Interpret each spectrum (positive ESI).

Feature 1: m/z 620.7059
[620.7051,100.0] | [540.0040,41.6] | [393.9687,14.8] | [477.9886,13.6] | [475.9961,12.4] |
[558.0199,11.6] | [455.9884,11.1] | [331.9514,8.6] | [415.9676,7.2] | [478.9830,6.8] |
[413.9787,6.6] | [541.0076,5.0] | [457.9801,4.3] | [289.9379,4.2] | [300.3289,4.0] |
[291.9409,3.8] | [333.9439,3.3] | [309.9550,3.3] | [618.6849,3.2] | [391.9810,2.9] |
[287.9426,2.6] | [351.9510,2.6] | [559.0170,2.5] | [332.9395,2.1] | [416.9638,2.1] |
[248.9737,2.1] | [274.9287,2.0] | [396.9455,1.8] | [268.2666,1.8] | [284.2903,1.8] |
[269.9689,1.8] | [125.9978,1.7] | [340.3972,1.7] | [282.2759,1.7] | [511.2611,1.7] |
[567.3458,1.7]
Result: Likely inorganic or metal-containing ion. (p = 0.80). Retention 9.9 min.

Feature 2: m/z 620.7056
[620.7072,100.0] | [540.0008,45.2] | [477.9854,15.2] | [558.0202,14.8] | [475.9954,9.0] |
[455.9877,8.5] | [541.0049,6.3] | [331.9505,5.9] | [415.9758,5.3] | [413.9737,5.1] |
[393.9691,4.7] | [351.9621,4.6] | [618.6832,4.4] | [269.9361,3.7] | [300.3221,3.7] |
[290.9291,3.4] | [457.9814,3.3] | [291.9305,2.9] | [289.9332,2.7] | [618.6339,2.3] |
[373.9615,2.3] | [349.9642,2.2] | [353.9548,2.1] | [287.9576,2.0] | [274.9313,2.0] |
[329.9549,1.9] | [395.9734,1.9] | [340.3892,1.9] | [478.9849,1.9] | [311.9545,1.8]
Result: Likely inorganic or metal-containing ion. (p = 0.80). Retention 10.0 min.

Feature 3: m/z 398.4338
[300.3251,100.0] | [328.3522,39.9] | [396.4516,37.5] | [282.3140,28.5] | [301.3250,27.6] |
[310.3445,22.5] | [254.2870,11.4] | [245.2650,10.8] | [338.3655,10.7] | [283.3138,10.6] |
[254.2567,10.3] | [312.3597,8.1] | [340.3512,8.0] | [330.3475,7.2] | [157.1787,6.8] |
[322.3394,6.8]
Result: Ion formula probably C26H56NO+. This scan alone may not settle the call. Much of the strong signal is not assigned to this ion. Retention 10.0 min.

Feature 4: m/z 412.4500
[300.3251,100.0] C19H42NO+ | [282.3152,72.9] C19H40N+ | [410.4699,50.0] | [284.3285,49.1] | [283.3172,21.5] |
[412.4514,13.1] precursor | [301.3292,11.8] | [285.3335,9.1] | [312.3570,8.7] | [310.3438,7.3] |
[158.1903,5.2] C10H24N+ | [184.2039,4.9] | [240.2673,4.3] | [254.2821,4.0]
Result: C27H58NO+; most likely C27H58NO as [M]+. No structure assigned. Class: Organonitrogen compounds. This scan alone may not settle the call. (p = 0.84). Retention 10.0 min.

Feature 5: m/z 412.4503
[300.3260,100.0] C19H42NO+ | [282.3160,85.6] C19H40N+ | [410.4695,42.7] | [284.3321,32.0] C19H42N+ | [301.3295,19.5] |
[283.3185,18.5] | [412.4492,14.3] precursor | [310.3456,12.6] | [328.3567,10.0] C21H46NO+ (C6H12 lost) | [285.3304,9.2] |
[312.3569,6.8] | [184.2052,5.0]
Result: C27H58NO+; most likely C27H58NO as [M]+. No structure assigned. This scan alone may not settle the call. (p = 0.85). Retention 10.0 min.

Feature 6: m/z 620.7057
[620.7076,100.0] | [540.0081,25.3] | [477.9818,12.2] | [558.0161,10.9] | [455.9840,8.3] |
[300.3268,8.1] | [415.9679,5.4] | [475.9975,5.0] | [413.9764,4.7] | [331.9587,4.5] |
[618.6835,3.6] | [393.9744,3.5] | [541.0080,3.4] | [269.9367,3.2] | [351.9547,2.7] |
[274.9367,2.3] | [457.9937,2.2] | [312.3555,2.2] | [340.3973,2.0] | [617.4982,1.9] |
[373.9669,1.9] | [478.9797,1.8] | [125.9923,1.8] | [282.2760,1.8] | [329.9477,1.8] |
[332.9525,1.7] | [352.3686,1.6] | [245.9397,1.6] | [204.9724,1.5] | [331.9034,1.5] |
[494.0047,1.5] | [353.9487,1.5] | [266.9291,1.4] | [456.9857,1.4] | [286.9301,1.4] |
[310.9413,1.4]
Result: Likely inorganic or metal-containing ion. (p = 0.80). Retention 10.0 min.

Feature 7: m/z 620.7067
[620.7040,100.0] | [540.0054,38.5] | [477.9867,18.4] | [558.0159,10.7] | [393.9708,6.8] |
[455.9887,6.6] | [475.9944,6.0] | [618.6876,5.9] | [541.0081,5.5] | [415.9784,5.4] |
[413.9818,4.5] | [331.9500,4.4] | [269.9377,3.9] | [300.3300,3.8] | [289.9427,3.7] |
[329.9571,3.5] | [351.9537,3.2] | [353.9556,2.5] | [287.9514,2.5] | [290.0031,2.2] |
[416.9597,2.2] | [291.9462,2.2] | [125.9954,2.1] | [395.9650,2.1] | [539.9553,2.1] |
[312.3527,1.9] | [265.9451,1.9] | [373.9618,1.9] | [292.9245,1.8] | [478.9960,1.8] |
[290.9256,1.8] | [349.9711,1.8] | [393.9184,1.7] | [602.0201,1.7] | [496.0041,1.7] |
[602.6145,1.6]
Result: Likely inorganic or metal-containing ion. (p = 0.80). Retention 10.1 min.

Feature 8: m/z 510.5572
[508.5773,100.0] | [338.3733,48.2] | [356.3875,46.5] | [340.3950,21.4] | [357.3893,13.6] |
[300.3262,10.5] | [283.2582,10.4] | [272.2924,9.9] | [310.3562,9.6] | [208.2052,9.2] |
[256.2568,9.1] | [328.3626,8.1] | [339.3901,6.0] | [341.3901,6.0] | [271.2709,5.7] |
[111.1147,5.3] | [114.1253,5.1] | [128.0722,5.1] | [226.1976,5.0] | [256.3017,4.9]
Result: Ion formula probably C34H72NO+. This scan alone may not settle the call. Much of the strong signal is not assigned to this ion. Retention 10.1 min.

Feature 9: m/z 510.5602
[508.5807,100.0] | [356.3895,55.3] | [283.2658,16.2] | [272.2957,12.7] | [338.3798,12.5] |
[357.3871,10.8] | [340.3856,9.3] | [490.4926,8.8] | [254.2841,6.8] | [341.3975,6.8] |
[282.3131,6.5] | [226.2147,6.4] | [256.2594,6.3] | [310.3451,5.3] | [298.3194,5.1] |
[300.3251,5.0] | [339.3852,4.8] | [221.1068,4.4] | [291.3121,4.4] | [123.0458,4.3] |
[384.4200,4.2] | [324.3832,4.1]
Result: Ion formula probably C34H72NO+. Retention 10.1 min.

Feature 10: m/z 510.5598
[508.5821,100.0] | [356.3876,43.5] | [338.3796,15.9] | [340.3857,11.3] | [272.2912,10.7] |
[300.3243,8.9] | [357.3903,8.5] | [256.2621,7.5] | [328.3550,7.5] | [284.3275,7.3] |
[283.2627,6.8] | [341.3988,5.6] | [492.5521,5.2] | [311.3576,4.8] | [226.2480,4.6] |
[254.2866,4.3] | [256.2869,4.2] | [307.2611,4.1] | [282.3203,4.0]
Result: Ion formula probably C34H72NO+. Retention 10.1 min.

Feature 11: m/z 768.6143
[377.3190,100.0] C28H41+ | [378.3221,55.1] C20H44NO5+ | [157.1015,32.9] C12H13+ | [175.1101,22.9] | [393.3142,18.9] C28H41O+ |
[752.6077,18.3] | [236.1499,15.9] C10H22NO5+ | [158.1068,14.9] | [251.1758,14.3] | [173.0951,12.9] |
[253.1906,12.6] | [171.1122,10.8] | [205.1894,10.8] | [281.2168,8.7] | [101.0716,8.6] |
[514.3863,8.6] | [135.1200,8.3] | [149.1370,8.3] | [211.1490,8.3] C16H19+ | [147.1190,8.2] |
[159.1139,7.9] | [474.3838,7.7] | [736.6171,7.5] | [239.1778,7.3] | [161.0971,7.2] C11H13O+ |
[394.3126,7.0] C27H40NO+ | [135.0771,7.0] | [102.1324,6.9] | [187.1520,6.8] | [95.0402,6.7] |
[197.1282,6.6] | [433.3106,6.5] | [640.4861,6.4] | [768.6078,6.4] precursor | [191.1073,6.4] C12H15O2+ |
[227.1464,6.4]
Result: Ion formula probably C48H82NO6+. This scan alone may not settle the call. (p = 0.80). Retention 10.2 min.

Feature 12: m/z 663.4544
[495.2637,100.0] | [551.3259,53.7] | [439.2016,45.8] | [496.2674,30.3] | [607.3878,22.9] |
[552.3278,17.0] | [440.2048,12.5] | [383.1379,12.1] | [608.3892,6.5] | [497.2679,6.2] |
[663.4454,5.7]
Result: Ion formula probably C42H64O4P+. Another ion of the same compound would help confirm this. Retention 10.2 min.

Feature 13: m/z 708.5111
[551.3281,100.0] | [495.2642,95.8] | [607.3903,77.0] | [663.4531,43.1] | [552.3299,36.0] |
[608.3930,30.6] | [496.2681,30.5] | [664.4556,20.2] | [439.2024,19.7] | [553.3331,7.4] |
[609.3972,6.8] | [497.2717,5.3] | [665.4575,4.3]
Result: Neutral losses: C2H7N to 663.4531. Formula candidates: C44H71NO4P+ (67% of fragment height). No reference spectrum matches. Retention 10.3 min.

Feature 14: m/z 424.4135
[338.3786,100.0] C23H48N+ (C4H6O2 lost) | [382.4026,31.5] | [339.3808,23.7] | [298.3116,9.3] C19H40NO+ | [368.3860,6.1] |
[424.4158,5.7] precursor | [364.4015,5.6] | [264.0980,4.5] | [171.0139,4.1]
Result: Ion formula probably C27H54NO2+. This scan alone may not settle the call. (p = 0.70). Retention 10.3 min.

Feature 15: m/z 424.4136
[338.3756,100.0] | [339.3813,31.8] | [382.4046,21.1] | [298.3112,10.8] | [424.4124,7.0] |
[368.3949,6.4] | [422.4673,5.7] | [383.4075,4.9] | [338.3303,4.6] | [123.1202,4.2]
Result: Ion formula probably C27H54NO2+. This scan alone may not settle the call. Retention 10.3 min.

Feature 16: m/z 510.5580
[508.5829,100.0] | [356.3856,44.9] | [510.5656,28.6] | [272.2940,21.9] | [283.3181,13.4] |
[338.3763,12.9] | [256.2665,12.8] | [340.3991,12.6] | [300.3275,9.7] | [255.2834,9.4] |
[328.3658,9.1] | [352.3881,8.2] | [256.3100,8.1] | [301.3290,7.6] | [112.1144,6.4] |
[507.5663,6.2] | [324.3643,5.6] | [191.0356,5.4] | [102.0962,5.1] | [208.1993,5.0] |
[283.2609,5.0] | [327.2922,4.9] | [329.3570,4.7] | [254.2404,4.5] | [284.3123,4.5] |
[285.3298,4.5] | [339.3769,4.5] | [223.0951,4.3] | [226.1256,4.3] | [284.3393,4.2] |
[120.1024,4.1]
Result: Ion formula probably C34H72NO+. This scan alone may not settle the call. Retention 10.3 min.

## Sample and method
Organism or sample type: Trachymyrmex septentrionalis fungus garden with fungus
MS platform: maXis
Study design: Fungus gardens of the ant Trachymyrmex septentrionalis colonized with the fungal strain JKS1884 were deconstructed into many sub-samples and extracted for metabolomics. The design maps chemistry across fungus garden pieces, with ants, blanks and standards as controls.
This injection: method: C18 reverse phase, ESI positive, maXis Q-TOF; strain: JKS1884; extract: dichloromethane-methanol 2:1; material: fungus garden
Data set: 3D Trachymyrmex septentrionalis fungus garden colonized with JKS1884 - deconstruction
